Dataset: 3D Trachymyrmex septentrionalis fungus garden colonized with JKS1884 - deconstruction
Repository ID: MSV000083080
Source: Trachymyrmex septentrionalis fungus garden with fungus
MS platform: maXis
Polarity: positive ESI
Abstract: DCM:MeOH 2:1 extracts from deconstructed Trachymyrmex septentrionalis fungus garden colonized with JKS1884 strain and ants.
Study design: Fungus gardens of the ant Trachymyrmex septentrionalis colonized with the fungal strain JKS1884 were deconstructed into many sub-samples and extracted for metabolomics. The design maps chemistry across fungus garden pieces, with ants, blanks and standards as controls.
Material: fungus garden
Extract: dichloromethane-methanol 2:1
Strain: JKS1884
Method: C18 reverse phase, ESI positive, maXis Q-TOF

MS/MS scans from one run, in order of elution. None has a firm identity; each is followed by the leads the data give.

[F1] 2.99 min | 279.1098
strong (>30%): 236.056 [C12H9N2NaO2+•] 279.112 [C15H16N2NaO2+ (precursor)]
medium (5-30%): 120.082 [C8H10N+] 123.115 131.090 202.108 233.131 237.057 277.176
weak (<5%): 98.978 99.047 100.079 103.055 105.071 107.050 110.070 123.005 132.082 143.090 144.045 [C9H6NO+] 148.032 152.029 155.084 156.011 161.083 165.064 [C6H10N2NaO2+] 166.059 178.123 181.160 201.057 205.097 209.147 216.126 218.116 219.060 258.167
Annotation?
[M+Na]+ of C15H16N2O2; best candidate, uncertain: Quinolactacin B, CC(C)C1N=C(O)c2c1n(C)c1ccccc1c2=O. This ion alone may not settle the call.

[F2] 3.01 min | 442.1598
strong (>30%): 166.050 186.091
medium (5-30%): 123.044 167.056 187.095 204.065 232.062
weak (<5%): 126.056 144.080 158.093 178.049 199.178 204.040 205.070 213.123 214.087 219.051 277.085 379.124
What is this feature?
Candidate ion formulas, none certain: C22H24N3O7+ (85% of fragment height). Top candidate: [M+H]+ of C22H23N3O7. Under C22H24N3O7+: fragment formulas: 232.062 C12H10NO4+, 204.065 C11H10NO3+, 186.091 C12H12NO+, 166.050 C8H8NO3+, 123.044 C7H7O2+.

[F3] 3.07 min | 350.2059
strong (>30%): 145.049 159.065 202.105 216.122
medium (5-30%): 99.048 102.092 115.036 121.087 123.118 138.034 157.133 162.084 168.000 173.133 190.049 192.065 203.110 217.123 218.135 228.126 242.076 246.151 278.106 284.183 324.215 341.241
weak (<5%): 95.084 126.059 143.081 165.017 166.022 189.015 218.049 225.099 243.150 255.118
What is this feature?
Small ions: 123.118 C9H15+, 121.087 C5H13O3+, 102.092 C5H12NO+.
